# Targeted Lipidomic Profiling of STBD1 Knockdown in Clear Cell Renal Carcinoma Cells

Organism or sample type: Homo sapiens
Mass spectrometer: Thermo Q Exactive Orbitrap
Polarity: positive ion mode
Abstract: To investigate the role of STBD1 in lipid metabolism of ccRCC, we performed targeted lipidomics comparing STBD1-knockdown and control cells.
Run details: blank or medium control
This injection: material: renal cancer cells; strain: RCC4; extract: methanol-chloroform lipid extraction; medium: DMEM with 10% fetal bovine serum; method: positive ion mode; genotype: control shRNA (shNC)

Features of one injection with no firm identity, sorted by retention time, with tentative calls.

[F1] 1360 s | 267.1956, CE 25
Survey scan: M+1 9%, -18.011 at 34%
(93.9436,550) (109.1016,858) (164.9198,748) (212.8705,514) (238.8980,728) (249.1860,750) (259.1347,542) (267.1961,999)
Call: Best ion formula, uncertain: C16H27O3+.

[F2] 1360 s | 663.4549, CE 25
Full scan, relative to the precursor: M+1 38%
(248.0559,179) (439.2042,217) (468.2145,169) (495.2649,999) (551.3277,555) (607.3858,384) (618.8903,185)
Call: Ion formula C42H64O4P+; adduct and structure open. This scan alone may not settle the call.

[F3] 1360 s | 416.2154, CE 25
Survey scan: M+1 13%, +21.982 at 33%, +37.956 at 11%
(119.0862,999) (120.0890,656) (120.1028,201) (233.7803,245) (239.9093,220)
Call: Best ion formula, uncertain: C24H31O6+. The selected precursor is its M+1 isotope peak.

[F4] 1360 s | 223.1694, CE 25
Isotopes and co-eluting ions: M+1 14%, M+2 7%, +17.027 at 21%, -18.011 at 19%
(85.1019,383)(C6H13+) (95.0862,416)(C7H11+) (99.0812,266)(C6H11O+) (107.0863,283)(C8H11+) (116.9147,279) (121.1021,315)(C9H13+) (164.9305,845) (223.1694,999)(C14H23O2+ (precursor))
Call: Best ion formula, uncertain: C14H23O2+.

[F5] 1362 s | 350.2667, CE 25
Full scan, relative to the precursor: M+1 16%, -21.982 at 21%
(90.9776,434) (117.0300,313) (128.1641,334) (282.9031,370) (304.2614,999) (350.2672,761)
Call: Best ion formula, uncertain: C19H37NNaO3+.

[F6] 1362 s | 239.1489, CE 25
(89.0603,999)(C4H9O2+) (102.1285,902) (133.0861,612)(C6H13O3+)
Call: Tentatively pentaethylene glycol, OCCOCCOCCOCCOCCO (C10H22O6, [M+H]+). The spectrum may be mixed.
Candidates for C10H22O6 [M+H]+, with the chance of each: pentaethylene glycol, OCCOCCOCCOCCOCCO (58%); other (42%)

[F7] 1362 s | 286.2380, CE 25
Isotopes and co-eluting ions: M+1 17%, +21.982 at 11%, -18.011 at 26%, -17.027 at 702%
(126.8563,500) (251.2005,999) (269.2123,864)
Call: Best ion formula, uncertain: C16H32NO3+.

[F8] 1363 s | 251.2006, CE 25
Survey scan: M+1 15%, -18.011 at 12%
(81.0708,106)(C6H9+) (93.0706,111)(C7H9+) (95.0862,145)(C7H11+) (97.0653,177)(C6H9O+) (107.0857,125)(C8H11+) (108.9803,77) (109.1017,101)(C8H13+) (113.0966,100)(C7H13O+) (119.0862,158)(C9H11+) (121.1018,304)(C9H13+) (123.1168,135)(C9H15+) (127.1124,155)(C8H15O+) (127.1361,99) (133.1014,143)(C10H13+) (134.0974,101) (135.0809,103)(C9H11O+) (135.1169,177)(C10H15+) (137.1331,122)(C10H17+) (141.1278,102)(C9H17O+) (163.1129,96)(C11H15O+ (loss of C5H12O)) (215.1786,252) (223.9771,272) (227.1809,98) (233.1909,265)(C16H25O+ (loss of H2O)) (241.9877,809) (251.2013,999)(C16H27O2+ (precursor))
Call: Ion formula C16H27O2+; adduct and structure open.

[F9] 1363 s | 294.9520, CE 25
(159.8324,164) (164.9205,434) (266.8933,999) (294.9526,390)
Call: Likely inorganic or metal-containing ion. This scan alone may not settle the call. The spectrum may be mixed.

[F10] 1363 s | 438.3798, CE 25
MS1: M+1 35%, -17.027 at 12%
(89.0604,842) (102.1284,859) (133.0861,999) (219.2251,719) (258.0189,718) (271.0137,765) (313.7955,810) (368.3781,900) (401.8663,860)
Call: Best ion formula, uncertain: C23H52NO6+. This scan alone may not settle the call. Some main peaks are unassigned, so the spectrum may be mixed.

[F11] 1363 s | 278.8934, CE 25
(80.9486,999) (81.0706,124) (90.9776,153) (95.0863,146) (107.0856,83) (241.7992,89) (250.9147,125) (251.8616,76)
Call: Likely inorganic or metal-containing ion. This scan alone may not settle the call. The spectrum may be mixed.

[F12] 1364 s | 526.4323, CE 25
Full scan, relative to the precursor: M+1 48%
(89.0604,999) (133.0860,728) (262.2533,253)(C18H32N+) (327.2031,332)(C14H31O8+) (403.8531,242)
Call: Best ion formula, uncertain: C27H60NO8+.

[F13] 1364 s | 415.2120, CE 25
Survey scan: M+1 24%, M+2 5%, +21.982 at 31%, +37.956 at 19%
(119.0859,999)(C9H11+) (314.1235,35) (358.1231,32) (411.2844,39)
Call: Best ion formula, uncertain: C24H31O6+.
Candidates for C24H30O6 [M+H]+, with the chance of each: Dimethyldibenzylidene sorbitol, Cc1ccc(C2OC3COC(c4ccc(C)c(C)c4)OC3C(C(O)CO)O2)cc1C (28%); CCc1ccc(C2OC3COC(c4ccc(CC)cc4)OC3C(C(O)CO)O2)cc1 (5%); other (67%)

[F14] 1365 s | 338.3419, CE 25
(75.0264,174) (75.8778,132) (88.1127,999)(C5H14N+) (97.1022,148)(C7H13+) (110.0991,137) (110.9418,140) (129.1665,154) (175.8439,152) (338.3428,210)(C22H44NO+ (precursor))
Call: Best ion formula, uncertain: C22H44NO+. The spectrum may be mixed.
Candidates for C22H43NO [M+H]+, with the chance of each: N-pentylheptadec-9-enamide, CCCCCCCC=CCCCCCCCC(=O)NCCCCC (22%); other (78%)

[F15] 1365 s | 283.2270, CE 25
(81.0704,398)(C6H9+) (89.0603,999) (95.0858,392)(C7H11+) (97.8648,279) (133.0858,450) (241.1333,286) (247.2075,294)(C17H27O+ (loss of 2 H2O)) (252.9541,297) (265.2162,666)
Call: Ion C17H31O3+, likely [M+H]+ of C17H30O3; structure open. The spectrum may be mixed.
